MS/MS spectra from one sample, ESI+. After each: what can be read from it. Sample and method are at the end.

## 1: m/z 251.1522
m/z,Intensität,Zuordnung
70.0610,7,
86.0964,5,C5H12N+ (loss of C7H7N3O2)
94.0490,6,
98.0592,9,C5H8NO+ (loss of C7H11N3O)
110.0732,22,
120.0847,7,
122.0976,5,C8H12N+ (loss of C4H7N3O2)
123.0503,6,
125.0707,9,C6H9N2O+ (loss of C6H10N2O)
148.0855,5,C8H10N3+ (loss of C4H9NO2)
166.0600,5,C7H8N3O2+ (loss of C5H11N)
166.1504,6,
167.1173,16,C9H15N2O+ (loss of C3H4N2O)
178.1307,10,
182.0759,5,
194.1428,5,
195.1138,100,C10H15N2O2+ (loss of C2H4N2)
206.1208,5,
216.9290,5,
220.1138,5,
237.1408,6,
251.1538,9,
Annotation?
Likely formula C12H18N4O2 ([M+H]+, ion C12H19N4O2+). Class: Carboxylic acids and derivatives. RT = 0.6 min.
Candidates for C12H18N4O2 [M+H]+, with the chance of each: Cyclo(histidyl-leucyl), CC(C)CC1NC(=O)C(Cc2cnc[nH]2)NC1=O: 0.37 | other: 0.63

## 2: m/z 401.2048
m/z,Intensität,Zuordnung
70.0662,8,C4H8N+
127.0898,17,
146.0677,8,
148.0620,7,C5H10NO4+
153.1383,10,C9H17N2+
155.0787,24,
173.0931,8,C7H13N2O3+
188.0672,13,C6H10N3O4+
205.0876,19,C12H13O3+ (loss of C5H16N4O4)
206.0800,7,C11H12NO3+ (loss of C6H17N3O4)
211.1009,8,
223.1594,10,
225.1635,8,
226.1497,7,
245.1177,7,C15H17O3+ (loss of C2H12N4O4)
256.1260,9,
274.1304,8,C12H20NO6+ (loss of C5H9N3O)
302.1343,100,C12H20N3O6+ (loss of C5H9NO)
303.1356,16,
304.1426,7,
314.1390,8,
333.0561,7,
Identity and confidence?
Likely formula C17H28N4O7 ([M+H]+, ion C17H29N4O7+). Class: Polypeptides. A better scan would help confirm this. RT = 1.3 min.
Candidates for C17H28N4O7 [M+H]+, with the chance of each: CC(C)C(N)C(=O)N1CCCC1C(=O)NCC(=O)NC(CCC(=O)O)C(=O)O (in silico): 0.16 | other: 0.84

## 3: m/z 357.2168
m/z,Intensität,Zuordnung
70.0678,7,
72.0810,2,
86.0982,4,
102.0562,2,
116.0698,2,
130.0516,11,C5H8NO3+
147.0759,31,C5H11N2O3+
148.0798,1,
181.0883,2,
183.1490,7,C10H19N2O+ (loss of C6H10N2O4)
199.1280,2,
205.0963,2,
209.1002,3,
226.1108,2,
227.1041,11,
240.1358,2,
244.1302,100,
245.1334,8,
246.1393,2,
289.9929,1,
292.1787,2,
357.2202,2,
Identity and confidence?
[M+H]+ of C16H28N4O5; a weak lead is Ile-Pro-Gln, CCC(C)C(N)C(=O)N1CCCC1C(=O)NC(CCC(N)=O)C(=O)O or something close to it. RT = 1.7 min.
Candidates for C16H28N4O5 [M+H]+, with the chance of each: Ile-Pro-Gln, CCC(C)C(N)C(=O)N1CCCC1C(=O)NC(CCC(N)=O)C(=O)O: 0.38 | Leu-Pro-Gln, CC(C)CC(N)C(=O)N1CCCC1C(=O)NC(CCC(N)=O)C(=O)O: 0.20 | other: 0.42

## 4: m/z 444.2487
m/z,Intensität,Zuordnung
70.0660,5,C4H8N+
83.0598,8,C4H7N2+
86.0973,9,C5H12N+
112.0781,9,
140.0703,24,C7H10NO2+
142.0815,6,
153.0985,10,
157.1009,14,C12H13+
169.1322,8,
173.1311,12,C13H17+
174.1306,6,
184.1081,16,C8H14N3O2+
185.0943,25,
188.0693,17,C11H10NO2+
202.1178,7,C8H16N3O3+
213.0860,12,C9H13N2O4+
215.1393,100,C10H19N2O3+
216.1459,9,C8H18N5O2+
230.1138,63,C9H16N3O4+
231.1146,11,
244.1279,18,
245.1332,7,
What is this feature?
Likely formula C19H33N5O7 ([M+H]+, ion C19H34N5O7+). RT = 1.7 min.
Candidates for C19H33N5O7 [M+H]+, with the chance of each: CC(C)C(NC(=O)C1CCCN1C(=O)C(NC(=O)C(N)CCC(N)=O)C(C)O)C(=O)O (in silico): 0.14 | CC(C)C(NC(=O)C1CCCN1C(=O)C(CCC(N)=O)NC(=O)C(N)C(C)O)C(=O)O (in silico): 0.03 | other: 0.83

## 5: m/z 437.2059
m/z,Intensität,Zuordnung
70.0660,19,C4H8N+
91.0564,10,
110.0696,9,C5H8N3+
120.0841,11,
136.0770,31,C8H10NO+
159.0787,10,
184.1538,13,
188.0754,11,
198.0918,9,C13H12NO+
201.1266,9,C14H17O+
203.1031,100,C8H15N2O4+
204.1077,20,
207.1115,25,C11H15N2O2+
212.1017,27,C9H14N3O3+
213.0868,9,C9H13N2O4+
254.1096,11,
258.1491,9,C16H20NO2+ (loss of C4H9N3O5)
299.1161,9,
311.1291,11,
323.1379,9,
325.2151,9,C17H29N2O4+ (loss of C3N2O3)
326.2045,10,
Which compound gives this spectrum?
Likely formula C20H28N4O7 ([M+H]+, ion C20H29N4O7+). Class: Polypeptides. A better scan would help confirm this. RT = 1.7 min.
Candidates for C20H28N4O7 [M+H]+, with the chance of each: CC(NC(=O)C(N)Cc1ccc(O)cc1)C(=O)N1CCCC1C(=O)NC(CO)C(=O)O (in silico): 0.08 | CC(N)C(=O)NC(Cc1ccc(O)cc1)C(=O)N1CCCC1C(=O)NC(CO)C(=O)O (in silico): 0.05 | other: 0.87

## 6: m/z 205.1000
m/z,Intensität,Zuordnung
73.0747,3,
74.0234,3,
91.0570,16,
115.0552,31,C9H7+ (loss of C2H6N2O2)
117.0563,16,
118.0662,77,C8H8N+ (loss of C3H5NO2)
119.0657,12,
120.0703,3,
127.0555,5,C10H7+ (loss of CH6N2O2)
130.0653,13,C9H8N+ indolylmethyl (quinolinium)
131.0609,3,
132.0786,13,
142.0647,27,C10H8N+ (loss of CH5NO2)
143.0728,51,
144.0791,59,C10H10N+ (loss of CH3NO2)
145.0812,5,
146.0592,100,C9H8NO+ (loss of C2H5NO)
147.0636,8,
159.0951,21,
160.0824,14,
170.0621,10,
188.0755,12,
Which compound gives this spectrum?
Likely Tryptophan, NC(Cc1c[nH]c2ccccc12)C(=O)O (C11H12N2O2, [M+H]+). Class: Indoles and derivatives. RT = 1.8 min.
Candidates for C11H12N2O2 [M+H]+, with the chance of each: Tryptophan, NC(Cc1c[nH]c2ccccc12)C(=O)O: 0.71 | other: 0.29

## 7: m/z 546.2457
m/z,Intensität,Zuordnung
70.0629,7,
126.0517,5,
140.0829,5,C6H10N3O+
148.0596,12,C5H10NO4+
149.0640,5,
157.0990,27,
158.1156,6,
185.0956,17,C13H13O+
187.1116,13,C13H15O+
195.0714,5,C4H11N4O5+
203.1066,7,C13H15O2+
215.1408,23,
230.1139,17,C9H16N3O4+
231.0934,6,
235.0954,42,
267.1257,6,
296.1693,5,
303.0982,8,
332.1468,100,
333.1436,9,
334.1500,6,
493.4676,5,
What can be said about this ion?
Likely formula C22H35N5O11 ([M+H]+, ion C22H36N5O11+). Class: Polypeptides. A better scan would help confirm this. RT = 1.8 min.
Candidates for C22H35N5O11 [M+H]+, with the chance of each: CC(C)C(NC(=O)C(N)CC(=O)O)C(=O)N1CCCC1C(=O)NC(CO)C(=O)NC(CCC(=O)O)C(=O)O (in silico): 0.19 | other: 0.81

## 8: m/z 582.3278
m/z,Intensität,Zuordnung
102.0562,9,C4H8NO2+
129.1006,58,
180.0768,6,C8H10N3O2+
195.0866,15,
212.1082,6,
215.1391,100,C10H19N2O3+
216.1469,7,
224.0932,6,
229.1263,7,
240.1303,42,C6H18N5O5+
295.1025,7,
308.2018,6,
325.2269,11,
343.2369,11,
351.1760,19,
368.1932,30,C16H26N5O5+
370.1903,6,
465.2375,15,C22H33N4O7+ (loss of C4H11N3O)
481.8831,7,
484.2564,7,
565.2960,7,C26H41N6O8+ (loss of NH3)
582.3235,37,precursor
Annotation?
Likely formula C26H43N7O8 ([M+H]+, ion C26H44N7O8+). Class: Polypeptides. A better scan would help confirm this. RT = 1.8 min.
Candidates for C26H43N7O8 [M+H]+, with the chance of each: CC(C)C(NC(=O)C1CCCN1C(=O)C(CCCCN)NC(=O)C(CCC(N)=O)NC(=O)C1CCC(=O)N1)C(=O)O (in silico): 0.15 | other: 0.85

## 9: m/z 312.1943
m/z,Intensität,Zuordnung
70.0651,16,C4H8N+
110.0718,14,C5H8N3+
116.0648,4,
142.0132,3,
143.1243,3,
152.0716,4,
156.0759,8,C6H10N3O2+ (loss of C9H16O2)
166.0594,5,C7H8N3O2+ (loss of C8H18O2)
169.1298,9,
170.1374,3,
179.0604,3,
181.0828,4,
188.0581,3,
197.1243,9,
210.1015,4,C13H12N3+ (loss of C2H14O4)
211.1005,4,
213.1238,100,C10H17N2O3+ (loss of C5H9NO)
214.1315,11,
217.1034,7,
235.1240,7,
253.1353,3,
282.1128,3,
Best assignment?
[M+H]+ of C15H25N3O4; a weak lead is Val-pro-pro, CC(C)C(N)C(=O)N1CCCC1C(=O)N1CCCC1C(=O)O or something close to it. RT = 1.8 min.
Candidates for C15H25N3O4 [M+H]+, with the chance of each: Val-pro-pro, CC(C)C(N)C(=O)N1CCCC1C(=O)N1CCCC1C(=O)O: 0.56 | CCCC(N)C(=O)N1CCCC1C(=O)N1CCCC1C(=O)O (in silico): 0.04 | other: 0.40

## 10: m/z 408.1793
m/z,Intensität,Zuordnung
116.0742,8,
122.0549,13,
136.0734,15,
146.0598,9,C9H8NO+
147.0454,8,C9H7O2+
154.0860,11,C8H12NO2+
171.1493,7,C9H19N2O+
185.1673,7,
188.0668,8,C6H10N3O4+
199.0710,8,C8H11N2O4+
201.1267,8,C14H17O+
213.1238,14,C10H17N2O3+ (loss of C9H9NO4)
214.1210,12,
217.0785,9,C15H9N2+ (loss of C4H17NO7)
227.1076,18,C15H15O2+ (loss of C4H11N3O5)
233.1287,13,C13H17N2O2+ (loss of C6H9NO5)
245.1120,100,C10H17N2O5+ (loss of C9H9NO2)
246.1223,11,C13H16N3O2+ (loss of C6H10O5)
247.1272,8,C10H19N2O5+ (loss of C9H7NO2)
268.1057,12,
277.0504,8,
392.1272,13,
Identity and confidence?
Likely formula C19H25N3O7 ([M+H]+, ion C19H26N3O7+). A better scan would help confirm this. RT = 1.8 min.
Candidates for C19H25N3O7 [M+H]+, with the chance of each: Tyr-Pro-Glu, NC(Cc1ccc(O)cc1)C(=O)N1CCCC1C(=O)NC(CCC(=O)O)C(=O)O: 0.15 | COC(=O)CC(NC(=O)C1CCCN1C(=O)C(N)Cc1ccc(O)cc1)C(=O)O (in silico): 0.03 | other: 0.82

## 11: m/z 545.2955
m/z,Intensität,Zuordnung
74.0641,8,
119.0798,9,
169.1354,8,C9H17N2O+
171.1131,6,C8H15N2O2+
181.0969,7,C9H13N2O2+
185.0836,5,
186.0843,6,
195.0779,9,C9H11N2O3+
199.1087,13,C9H15N2O3+
202.1185,9,C8H16N3O3+
213.0901,17,
215.1403,100,C10H19N2O3+
216.1415,6,
230.1148,83,
231.1193,11,
270.1071,6,
287.1379,5,
298.1759,7,C14H24N3O4+
313.1479,6,
316.1888,28,
331.1619,11,C13H23N4O6+
409.1993,5,
Identity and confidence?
Likely formula C23H40N6O9 ([M+H]+, ion C23H41N6O9+). A better scan would help confirm this. RT = 1.9 min.
Candidates for C23H40N6O9 [M+H]+, with the chance of each: CC(C)C(NC(=O)C1CCCN1C(=O)C(NC(=O)C(CCC(N)=O)NC(=O)C(N)C(C)O)C(C)O)C(=O)O (in silico): 0.15 | other: 0.85

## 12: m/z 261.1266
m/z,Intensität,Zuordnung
70.0660,22,C4H8N+ (loss of C10H9NO3)
84.0678,8,
91.0564,8,
98.0589,17,C5H8NO+ (loss of C9H9NO2)
101.0990,6,
107.0494,100,C7H7O+ (loss of C7H10N2O2)
113.0764,11,
114.0572,8,
118.0672,7,
119.0480,18,C8H7O+ (loss of C6H10N2O2)
136.0720,27,
144.0791,7,C10H10N+ (loss of C4H7NO3)
147.0242,7,
154.0740,24,
155.0816,24,C7H11N2O2+ (loss of C7H6O)
156.0863,7,
160.0691,7,
188.1017,12,
190.0914,7,
196.0696,7,
205.1328,7,C12H17N2O+ (loss of C2O2)
216.1059,7,
What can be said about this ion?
[M+H]+ of C14H16N2O3; a weak lead is cyclo(tyrosyl-prolyl), O=C1NC(Cc2ccc(O)cc2)C(=O)N2CCCC12 or something close to it. Class: Carboxylic acids and derivatives. RT = 1.9 min.
Candidates for C14H16N2O3 [M+H]+, with the chance of each: cyclo(tyrosyl-prolyl), O=C1NC(Cc2ccc(O)cc2)C(=O)N2CCCC12: 0.56 | other: 0.44

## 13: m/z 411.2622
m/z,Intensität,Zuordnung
70.0668,9,C4H8N+
115.0875,2,
116.0725,8,C5H10NO2+
120.0843,2,
130.0500,4,C5H8NO3+
132.1639,2,
143.1153,3,
147.0784,6,
169.1355,4,
171.1482,4,C9H19N2O+
185.0894,2,
188.0757,2,
198.1370,2,
199.1521,2,
202.0810,2,
213.1255,100,
214.1307,15,
227.1080,4,
244.1336,15,
265.1190,2,
342.1673,2,
391.1814,2,
What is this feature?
[M+H]+ of C20H34N4O5; a weak lead is CC(C)C(N)C(=O)NC(C(=O)N1CCCC1C(=O)N1CCCC1C(=O)O)C(C)C or something close to it. Class: Polypeptides. RT = 2.0 min.
Candidates for C20H34N4O5 [M+H]+, with the chance of each: CC(C)C(N)C(=O)NC(C(=O)N1CCCC1C(=O)N1CCCC1C(=O)O)C(C)C: 0.68 | other: 0.32

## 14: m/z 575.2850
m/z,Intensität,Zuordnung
110.0698,5,C5H8N3+
115.0875,6,C5H11N2O+
120.0830,14,
195.1092,6,C5H15N4O4+
198.1336,8,C8H16N5O+
216.1074,6,C7H14N5O3+
217.1321,59,
226.1181,18,C10H16N3O3+
227.1055,10,
231.0855,5,
234.1109,11,
244.1260,9,C5H18N5O6+
245.1306,30,
246.1313,7,
314.1350,6,
323.1704,8,
331.1579,19,
361.6800,5,
428.2146,100,
429.2223,5,
470.2345,6,C24H32N5O5+ (loss of C3H7NO3)
575.2788,10,precursor
Annotation?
Tentative composition C27H39N6O8+. A better scan would help confirm this. RT = 2.0 min.
Candidates for C27H38N6O8 [M+H]+, with the chance of each: NC(=O)CCC(NC(=O)C1CCCN1C(=O)C1CCCN1C(=O)C(N)Cc1ccccc1)C(=O)NC(CO)C(=O)O: 0.41 | other: 0.59

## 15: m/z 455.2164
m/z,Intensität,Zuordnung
144.1021,6,C7H14NO2+
156.0735,7,
169.1322,8,C9H17N2O+
173.0474,6,
181.1246,20,
195.0802,9,C14H11O+
211.1474,32,C16H19+
212.1717,8,
213.0731,11,C5H13N2O7+
215.1399,100,C10H19N2O3+
216.0540,6,
216.1476,10,C13H18N3+
230.1158,10,
243.1354,9,
245.1253,11,C9H17N4O4+
335.1177,8,C11H19N4O8+ (loss of C9H12)
341.2206,8,C16H29N4O4+ (loss of C4H2O4)
343.2054,7,
352.1667,8,
393.2261,7,
435.1844,6,
442.2138,6,
What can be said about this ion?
Likely formula C20H30N4O8 ([M+H]+, ion C20H31N4O8+). A better scan would help confirm this. RT = 2.1 min.
Candidates for C20H30N4O8 [M+H]+, with the chance of each: CC(C)C(NC(=O)C1CCCN1C(=O)C(CCC(=O)O)NC(=O)C1CCC(=O)N1)C(=O)O (in silico): 0.13 | other: 0.87

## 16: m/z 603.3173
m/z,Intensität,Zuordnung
70.0661,6,C4H8N+
136.0731,9,
147.0747,13,
157.1073,4,
169.1300,5,
197.1274,26,C10H17N2O2+
198.1329,8,
215.1061,6,
227.1055,7,
233.1311,5,
244.1277,100,
245.1306,14,
261.1237,7,C14H17N2O3+
262.1297,4,
326.1662,4,
360.1891,9,
376.1894,4,
407.1889,5,
420.0212,4,
457.2574,4,
489.2409,4,
504.2419,6,C24H34N5O7+ (loss of C5H9NO)
Identity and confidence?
[M+H]+ of C29H42N6O8; probably CC(C)C(N)C(=O)N1CCCC1C(=O)NC(Cc1ccc(O)cc1)C(=O)N1CCCC1C(=O)NC(CCC(N)=O)C(=O)O or a near isomer. Class: Polypeptides. RT = 2.1 min.
Candidates for C29H42N6O8 [M+H]+, with the chance of each: CC(C)C(N)C(=O)N1CCCC1C(=O)NC(Cc1ccc(O)cc1)C(=O)N1CCCC1C(=O)NC(CCC(N)=O)C(=O)O: 0.75 | other: 0.25

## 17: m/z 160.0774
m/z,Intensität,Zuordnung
69.0772,1,
77.0390,2,C6H5+ (loss of C4H5NO)
90.0436,2,
91.0504,2,
103.0546,2,C8H7+ (loss of C2H3NO)
105.0506,3,
115.0545,4,C9H7+ (loss of CH3NO)
117.0579,13,
118.0688,6,
120.0545,2,
130.0637,7,C9H8N+ (loss of CH2O)
132.0795,2,C9H10N+ (loss of CO)
142.0628,2,
143.0709,1,
144.0485,1,
145.0524,2,
158.0644,3,
160.0758,100,precursor
Best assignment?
[M+H]+ of C10H9NO; a weak lead is Hydroxymethylquinoline, Cc1cc(O)c2ccccc2n1 or something close to it. Class: Quinolines and derivatives. RT = 2.1 min.
Candidates, with the chance of each: Hydroxymethylquinoline, Cc1cc(O)c2ccccc2n1 as [M+H]+: 0.48 | Echinopsine, C[n+]1ccc(O)c2ccccc21 as [M+H]+: 0.06 | 1-methyl-2-quinolinone, C[n+]1c(O)ccc2ccccc21 as [M+H]+: 0.05 | other: 0.41

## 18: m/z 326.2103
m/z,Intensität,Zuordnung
70.0672,22,
72.0812,13,C4H10N+
83.0619,11,C4H7N2+
86.0946,12,C5H12N+
116.0714,21,C5H10NO2+
146.0226,24,
172.0403,10,C10H6NO2+ (loss of C6H22N2O2)
183.1477,76,C10H19N2O+ (loss of C6H9NO3)
184.1475,13,
190.0317,14,
208.1108,19,C15H14N+ (loss of CH14N2O4)
209.1000,11,
211.1446,13,C11H19N2O2+ (loss of C5H9NO2)
213.1244,39,C10H17N2O3+ (loss of C6H11NO)
214.1216,16,C14H16NO+ (loss of C2H12N2O3)
215.1416,66,
229.1544,100,C11H21N2O3+ (loss of C5H7NO)
230.1625,9,
271.0891,8,
275.1764,8,
321.1879,10,
322.1772,13,
Identity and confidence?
Likely formula C16H27N3O4 ([M+H]+, ion C16H28N3O4+). RT = 2.2 min.
Candidates for C16H27N3O4 [M+H]+, with the chance of each: Ile-Pro-Pro, CCC(C)C(N)C(=O)N1CCCC1C(=O)N1CCCC1C(=O)O: 0.14 | Leu-Pro-Pro, CC(C)CC(N)C(=O)N1CCCC1C(=O)N1CCCC1C(=O)O: 0.06 | Pro-Ile-Pro, CCC(C)C(NC(=O)C1CCCN1)C(=O)N1CCCC1C(=O)O: 0.05 | Pro-Leu-Pro, CC(C)CC(NC(=O)C1CCCN1)C(=O)N1CCCC1C(=O)O: 0.04 | other: 0.71

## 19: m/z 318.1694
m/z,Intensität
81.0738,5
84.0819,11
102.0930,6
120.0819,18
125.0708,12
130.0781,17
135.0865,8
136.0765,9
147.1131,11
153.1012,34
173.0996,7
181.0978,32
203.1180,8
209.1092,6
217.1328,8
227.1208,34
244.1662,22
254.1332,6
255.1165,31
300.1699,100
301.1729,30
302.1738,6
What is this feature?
Tentative composition C18H24NO4+. A better scan would help confirm this. Some main peaks are unassigned, so the spectrum may be mixed. RT = 2.2 min

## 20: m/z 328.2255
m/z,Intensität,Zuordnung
70.0658,30,C4H8N+
84.0791,4,
86.0963,6,C5H12N+
98.0620,8,
116.0680,8,
120.0426,4,
129.1044,4,
169.1294,8,
181.0970,10,C9H13N2O2+ (loss of C7H17NO2)
183.1489,32,C10H19N2O+ (loss of C6H11NO3)
184.1507,8,
189.1001,4,
195.1252,4,
208.1044,7,
210.0743,4,
211.1466,7,
213.1281,5,C15H17O+ (loss of CH13N3O3)
215.1397,59,C10H19N2O3+ (loss of C6H11NO)
216.1432,11,
229.1561,100,C11H21N2O3+ (loss of C5H9NO)
230.1623,20,
276.1769,4,
Annotation?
Tentative composition C16H30N3O4+. A better scan would help confirm this. RT = 2.2 min.
Candidates for C16H29N3O4 [M+H]+, with the chance of each: Ile-Pro-Val, CCC(C)C(N)C(=O)N1CCCC1C(=O)NC(C(=O)O)C(C)C: 0.14 | CCC(C)C(NC(=O)C1CCCN1C(=O)C(N)C(C)C)C(=O)O: 0.12 | Diprotin B, CC(C)CC(NC(=O)C1CCCN1C(=O)C(N)C(C)C)C(=O)O: 0.07 | Leu-Pro-Val, CC(C)CC(N)C(=O)N1CCCC1C(=O)NC(C(=O)O)C(C)C: 0.03 | other: 0.64

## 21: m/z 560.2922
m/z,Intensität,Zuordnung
121.0854,7,C5H13O3+
140.0704,13,C7H10NO2+
141.1022,8,C7H13N2O+
169.0969,8,C8H13N2O2+
203.0985,28,
205.0969,7,C11H13N2O2+
215.1347,7,
217.1179,87,C9H17N2O4+
218.1280,8,C12H16N3O+
229.1505,14,
231.0979,37,C9H15N2O5+
232.1004,11,
244.1320,12,
245.1164,100,C15H17O3+
246.1231,10,C13H16N3O2+
272.0660,7,C13H10N3O4+
319.6765,8,
350.7097,7,
351.1911,8,
357.2244,8,
414.2681,9,
456.3192,7,
What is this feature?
Likely formula C24H41N5O10 ([M+H]+, ion C24H42N5O10+). Class: Polypeptides. A better scan would help confirm this. RT = 2.2 min.
Candidates for C24H41N5O10 [M+H]+, with the chance of each: CCC(C)C(NC(=O)C(CCC(=O)O)NC(=O)C(N)C(C)O)C(=O)N1CCCC1C(=O)NC(C(=O)O)C(C)O (in silico): 0.11 | CC(C)CC(NC(=O)C(CCC(=O)O)NC(=O)C(N)C(C)O)C(=O)N1CCCC1C(=O)NC(C(=O)O)C(C)O (in silico): 0.07 | other: 0.82

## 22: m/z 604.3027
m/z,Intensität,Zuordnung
70.0649,20,C4H8N+
116.0725,25,C5H10NO2+
136.0744,64,
137.0817,17,
155.0781,13,
169.1341,66,C9H17N2O+
185.0981,14,C13H13O+
197.1290,62,C10H17N2O2+
227.1032,74,C10H15N2O4+
233.1309,46,
244.1335,32,C15H18NO2+
245.1150,18,
261.1231,79,C14H17N2O3+
262.1258,16,
326.1720,100,
342.1690,14,
360.1876,40,
420.1914,14,C19H26N5O6+ (loss of C10H16O3)
441.2376,24,
461.2406,17,
489.2303,72,C24H33N4O7+ (loss of C5H9NO2)
491.2304,14,
Which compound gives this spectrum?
[M+H]+ of C29H41N5O9; a weak lead is beta-casochemotide-1, CC(C)C(NC(=O)C1CCCN1C(=O)C(N)Cc1ccc(O)cc1)C(=O)NC(CCC(=O)O)C(=O)N1CCCC1C(=O)O or something close to it. A better scan would help confirm this. RT = 2.3 min.
Candidates for C29H41N5O9 [M+H]+, with the chance of each: beta-casochemotide-1, CC(C)C(NC(=O)C1CCCN1C(=O)C(N)Cc1ccc(O)cc1)C(=O)NC(CCC(=O)O)C(=O)N1CCCC1C(=O)O: 0.37 | other: 0.63

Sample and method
Species: Pseudomonas aeruginosa
Mass spectrometer: microTOF LC
Sample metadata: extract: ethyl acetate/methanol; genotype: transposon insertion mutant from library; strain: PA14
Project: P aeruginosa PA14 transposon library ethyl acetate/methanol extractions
